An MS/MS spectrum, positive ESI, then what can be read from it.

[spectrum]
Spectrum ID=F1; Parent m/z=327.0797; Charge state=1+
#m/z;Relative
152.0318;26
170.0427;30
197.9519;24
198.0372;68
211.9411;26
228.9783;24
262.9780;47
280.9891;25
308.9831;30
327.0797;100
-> Losses from the precursor: C5H7NO3 to 198.0372. Fragment formulas: 198.0372 C6H9NNaO5+, 170.0427 C5H9NNaO4+, 152.0318 C5H7NNaO3+. Ion C11H16N2NaO8+, likely [M+Na]+ of C11H16N2O8; structure open. Eluted at 18 s.

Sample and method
Source: Mus musculus
Acquired on: Q Exactive
Study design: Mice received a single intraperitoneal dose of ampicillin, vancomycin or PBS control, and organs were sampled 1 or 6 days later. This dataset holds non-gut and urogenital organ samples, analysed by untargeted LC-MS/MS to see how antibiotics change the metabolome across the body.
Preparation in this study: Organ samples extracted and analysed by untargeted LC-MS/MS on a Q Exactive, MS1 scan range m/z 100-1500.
Sample metadata: material: brain; sex: female
Project: ABX 3D Mouse Plates 22-28
Keywords: 3DMouse
